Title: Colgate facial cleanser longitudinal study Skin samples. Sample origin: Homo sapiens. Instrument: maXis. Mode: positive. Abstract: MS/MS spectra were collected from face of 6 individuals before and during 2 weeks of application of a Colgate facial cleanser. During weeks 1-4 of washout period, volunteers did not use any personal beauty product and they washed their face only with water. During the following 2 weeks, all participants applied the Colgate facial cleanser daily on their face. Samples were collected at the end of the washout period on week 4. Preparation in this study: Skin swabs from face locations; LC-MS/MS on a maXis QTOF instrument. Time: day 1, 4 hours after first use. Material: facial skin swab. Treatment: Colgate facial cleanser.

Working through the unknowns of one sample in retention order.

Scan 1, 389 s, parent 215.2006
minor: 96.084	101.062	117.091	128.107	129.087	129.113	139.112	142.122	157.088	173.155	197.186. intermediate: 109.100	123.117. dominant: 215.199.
Ion formula probably C13H27O2+.

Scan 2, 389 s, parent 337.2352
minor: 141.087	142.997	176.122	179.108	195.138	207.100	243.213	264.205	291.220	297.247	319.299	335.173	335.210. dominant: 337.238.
Ion formula probably C20H33O4+. A better scan would help confirm this.

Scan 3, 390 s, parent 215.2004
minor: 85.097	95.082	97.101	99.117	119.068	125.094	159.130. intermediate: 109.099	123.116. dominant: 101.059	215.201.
Likely formula C13H26O2 ([M+H]+, ion C13H27O2+).

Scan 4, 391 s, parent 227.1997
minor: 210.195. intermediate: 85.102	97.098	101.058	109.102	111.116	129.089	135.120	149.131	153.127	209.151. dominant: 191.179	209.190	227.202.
[M+H]+ of C14H26O2; a weak lead is delta-Tetradecalactone, CCCCCCCCCC1CCCC(=O)O1 or something close to it. Estimated probability 0.51.
Peak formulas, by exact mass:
  85.102 C6H13+
  101.058 C5H9O2+
  109.102 C8H13+
  111.116 C8H15+
  149.131 C11H17+
  153.127 C10H17O+
  191.179 C14H23+
  209.190 C14H25O+
  227.202 C14H27O2+ (precursor)
Candidates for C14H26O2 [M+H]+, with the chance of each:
  delta-Tetradecalactone, CCCCCCCCCC1CCCC(=O)O1 0.36
  gamma-Tetradecalactone, CCCCCCCCCCC1CCC(=O)O1 0.07
  8-heptyloxocan-2-one, CCCCCCCC1CCCCCC(=O)O1 0.04
  none of these 0.53

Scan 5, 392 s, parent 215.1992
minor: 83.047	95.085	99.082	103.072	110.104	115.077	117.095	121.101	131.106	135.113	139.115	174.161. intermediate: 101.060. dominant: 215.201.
Likely formula C13H26O2 ([M+H]+, ion C13H27O2+).

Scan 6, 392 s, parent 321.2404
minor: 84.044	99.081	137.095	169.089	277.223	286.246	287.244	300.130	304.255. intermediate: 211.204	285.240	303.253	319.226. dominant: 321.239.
Low-mass fragments fit 84.044 C4H6NO+.

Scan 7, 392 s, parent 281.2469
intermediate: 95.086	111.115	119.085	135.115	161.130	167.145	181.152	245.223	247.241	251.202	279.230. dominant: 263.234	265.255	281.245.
Ion formula C18H33O2+; adduct and structure open.

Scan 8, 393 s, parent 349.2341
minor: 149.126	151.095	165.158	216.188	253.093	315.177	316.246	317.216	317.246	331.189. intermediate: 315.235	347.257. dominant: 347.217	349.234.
Ion formula probably C19H34NaO4+. This ion alone may not settle the call.

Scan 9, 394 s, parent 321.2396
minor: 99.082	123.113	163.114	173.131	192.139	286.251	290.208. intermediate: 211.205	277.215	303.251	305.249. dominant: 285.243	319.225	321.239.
Ranked ion formulas (unconfirmed): C20H33O3+, score 0.31.

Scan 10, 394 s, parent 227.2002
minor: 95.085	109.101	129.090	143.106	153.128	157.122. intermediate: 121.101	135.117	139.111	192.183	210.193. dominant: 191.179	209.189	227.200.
[M+H]+ of C14H26O2; a weak lead is delta-Tetradecalactone, CCCCCCCCCC1CCCC(=O)O1 or something close to it. Likely class: Lactones. Estimated probability 0.51.
Peak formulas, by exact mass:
  95.085 C7H11+
  109.101 C8H13+
  121.101 C9H13+
  129.090 C7H13O2+
  139.111 C9H15O+
  143.106 C8H15O2+
  153.128 C10H17O+
  157.122 C9H17O2+
  191.179 C14H23+
  209.189 C14H25O+
  227.200 C14H27O2+ (precursor)
Candidates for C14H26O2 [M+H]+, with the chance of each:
  delta-Tetradecalactone, CCCCCCCCCC1CCCC(=O)O1 0.36
  gamma-Tetradecalactone, CCCCCCCCCCC1CCC(=O)O1 0.07
  8-heptyloxocan-2-one, CCCCCCCC1CCCCCC(=O)O1 0.04
  none of these 0.53

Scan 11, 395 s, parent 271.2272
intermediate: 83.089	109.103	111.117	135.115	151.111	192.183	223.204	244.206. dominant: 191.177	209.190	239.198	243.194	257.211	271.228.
Ion formula probably C16H31O3+. Estimated probability 0.63.
Peak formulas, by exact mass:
  111.117 C8H15+
  209.190 C14H25O+
  223.204 C15H27O+
  243.194 C14H27O3+
  257.211 C15H29O3+
  271.228 C16H31O3+ (precursor)
Candidates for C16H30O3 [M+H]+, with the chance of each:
  ethyl 3-oxotetradecanoate, CCCCCCCCCCCC(=O)CC(=O)OCC 0.14
  8-cyclopropyl-3-(methoxymethoxy)-4,6,7-trimethyloctan-2-one, COCOC(C(C)=O)C(C)CC(C)C(C)CC1CC1 0.07
  none of these 0.79

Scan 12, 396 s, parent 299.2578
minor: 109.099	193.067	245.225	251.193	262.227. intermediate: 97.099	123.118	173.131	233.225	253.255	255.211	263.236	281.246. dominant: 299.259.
Ion formula C18H35O3+; adduct and structure open.

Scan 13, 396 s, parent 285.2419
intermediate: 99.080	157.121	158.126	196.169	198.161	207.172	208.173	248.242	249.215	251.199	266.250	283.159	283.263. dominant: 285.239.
No annotation.

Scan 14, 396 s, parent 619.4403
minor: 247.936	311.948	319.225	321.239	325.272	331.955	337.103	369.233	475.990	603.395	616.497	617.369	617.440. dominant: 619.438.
Ion formula C31H64NaO10+; adduct and structure open. This ion alone may not settle the call.

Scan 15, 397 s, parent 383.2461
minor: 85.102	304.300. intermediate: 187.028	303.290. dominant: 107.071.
[M+H]+ of C18H38O6S; probably 2-(2-tetradecoxyethoxy)ethyl hydrogen sulfate, CCCCCCCCCCCCCCOCCOCCOS(=O)(=O)O or a near isomer. Likely class: Organic sulfuric acids and derivatives. Estimated probability 0.75.
Peak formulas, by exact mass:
  107.071 C4H11O3+
  187.028 C4H11O6S+
  303.290 C18H39O3+
Candidates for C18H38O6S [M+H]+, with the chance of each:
  2-(2-tetradecoxyethoxy)ethyl hydrogen sulfate, CCCCCCCCCCCCCCOCCOCCOS(=O)(=O)O 0.75
  none of these 0.25

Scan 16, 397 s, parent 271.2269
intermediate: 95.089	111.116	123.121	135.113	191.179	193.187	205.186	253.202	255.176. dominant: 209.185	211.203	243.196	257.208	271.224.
Ion formula probably C16H31O3+. Some main peaks are unassigned, so the spectrum may be mixed.

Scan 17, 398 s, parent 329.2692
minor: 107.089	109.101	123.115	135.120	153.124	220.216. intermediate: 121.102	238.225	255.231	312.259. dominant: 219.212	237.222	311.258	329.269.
Probably MG 16:1, C19H36O4, as [M+H]+. Estimated probability 0.76.
Peak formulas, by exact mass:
  109.101 C8H13+
  121.102 C9H13+
  219.212 C16H27+
  237.222 C16H29O+
  255.231 C16H31O2+
  311.258 C19H35O3+
  329.269 C19H37O4+ (precursor)

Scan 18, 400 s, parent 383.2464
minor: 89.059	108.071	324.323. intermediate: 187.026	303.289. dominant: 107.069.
[M+H]+ of C18H38O6S; probably 2-(2-tetradecoxyethoxy)ethyl hydrogen sulfate, CCCCCCCCCCCCCCOCCOCCOS(=O)(=O)O or a near isomer. Likely class: Organic sulfuric acids and derivatives. Estimated probability 0.74.
Peak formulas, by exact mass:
  107.069 C4H11O3+
  187.026 C4H11O6S+
  303.289 C18H39O3+
Candidates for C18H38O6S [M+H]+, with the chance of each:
  2-(2-tetradecoxyethoxy)ethyl hydrogen sulfate, CCCCCCCCCCCCCCOCCOCCOS(=O)(=O)O 0.74
  none of these 0.26

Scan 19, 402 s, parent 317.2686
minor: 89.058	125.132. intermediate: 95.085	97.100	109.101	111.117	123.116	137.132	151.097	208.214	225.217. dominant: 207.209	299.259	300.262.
Probably MG 15:0, C18H36O4, as [M+H]+. Estimated probability 0.78.
Peak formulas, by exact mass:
  95.085 C7H11+
  97.100 C7H13+
  109.101 C8H13+
  111.117 C8H15+
  123.116 C9H15+
  125.132 C9H17+
  137.132 C10H17+
  151.097 C6H15O4+
  207.209 C15H27+
  299.259 C18H35O3+

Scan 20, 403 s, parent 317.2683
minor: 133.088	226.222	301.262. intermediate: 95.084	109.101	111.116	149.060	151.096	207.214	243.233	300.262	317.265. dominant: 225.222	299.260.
Probably MG 15:0, C18H36O4, as [M+H]+. Estimated probability 0.77.
Peak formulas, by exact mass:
  95.084 C7H11+
  109.101 C8H13+
  111.116 C8H15+
  151.096 C6H15O4+
  225.222 C15H29O+
  243.233 C15H31O2+
  299.260 C18H35O3+
  317.265 C18H37O4+ (precursor)

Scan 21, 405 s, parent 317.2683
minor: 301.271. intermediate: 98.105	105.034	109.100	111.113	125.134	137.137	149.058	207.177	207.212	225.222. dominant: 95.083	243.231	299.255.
Tentatively the lipid MG 15:0 (C18H36O4, [M+H]+).

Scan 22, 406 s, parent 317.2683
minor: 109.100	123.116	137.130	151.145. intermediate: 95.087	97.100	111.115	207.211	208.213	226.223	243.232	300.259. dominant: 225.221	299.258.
Probably MG 15:0, C18H36O4, as [M+H]+. Estimated probability 0.80.
Peak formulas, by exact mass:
  95.087 C7H11+
  109.100 C8H13+
  123.116 C9H15+
  207.211 C15H27+
  225.221 C15H29O+
  243.232 C15H31O2+
  299.258 C18H35O3+

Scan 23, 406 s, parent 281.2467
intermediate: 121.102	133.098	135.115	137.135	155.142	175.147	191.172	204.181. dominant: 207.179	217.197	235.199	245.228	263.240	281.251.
Low-mass fragments fit 121.102 C9H13+.

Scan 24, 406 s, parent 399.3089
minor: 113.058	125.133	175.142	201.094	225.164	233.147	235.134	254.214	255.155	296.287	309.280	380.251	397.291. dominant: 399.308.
Ion formula probably C21H44NaO5+. This ion alone may not settle the call.

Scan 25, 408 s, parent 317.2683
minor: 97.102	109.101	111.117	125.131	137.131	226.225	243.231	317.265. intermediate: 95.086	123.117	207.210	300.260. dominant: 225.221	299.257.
Probably MG 15:0, C18H36O4, as [M+H]+. Estimated probability 0.81.
Peak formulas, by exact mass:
  95.086 C7H11+
  97.102 C7H13+
  109.101 C8H13+
  111.117 C8H15+
  123.117 C9H15+
  125.131 C9H17+
  137.131 C10H17+
  207.210 C15H27+
  225.221 C15H29O+
  243.231 C15H31O2+
  299.257 C18H35O3+
  317.265 C18H37O4+ (precursor)

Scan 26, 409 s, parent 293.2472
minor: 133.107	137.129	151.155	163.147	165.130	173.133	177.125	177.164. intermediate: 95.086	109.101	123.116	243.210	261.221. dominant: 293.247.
Tentatively the lipid FA 18:3 methyl ester (C19H32O2, [M+H]+). Estimated probability 0.53.
Peak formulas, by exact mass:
  95.086 C7H11+
  109.101 C8H13+
  123.116 C9H15+
  163.147 C12H19+
  177.164 C13H21+
  243.210 C18H27+
  261.221 C18H29O+
  293.247 C19H33O2+ (precursor)

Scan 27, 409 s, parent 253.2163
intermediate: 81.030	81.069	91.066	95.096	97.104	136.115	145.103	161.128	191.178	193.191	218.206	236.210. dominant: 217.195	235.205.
Ion formula C16H29O2+; adduct and structure open. May be an in-source fragment.

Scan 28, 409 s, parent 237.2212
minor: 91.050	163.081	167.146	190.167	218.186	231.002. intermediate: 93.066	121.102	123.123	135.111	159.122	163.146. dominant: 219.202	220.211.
Low-mass fragments fit 121.102 C9H13+.

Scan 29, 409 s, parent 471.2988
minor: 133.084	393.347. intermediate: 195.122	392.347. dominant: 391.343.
[M+H]+ of C22H46O8S; probably CCCCCCCCCCCCCCOCCOCCOCCOCCOS(=O)(=O)O or a near isomer. Likely class: Organic sulfuric acids and derivatives. Estimated probability 0.72.
Peak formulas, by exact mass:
  195.122 C8H19O5+
  391.343 C22H47O5+
Candidates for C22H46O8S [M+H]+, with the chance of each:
  CCCCCCCCCCCCCCOCCOCCOCCOCCOS(=O)(=O)O 0.72
  none of these 0.28
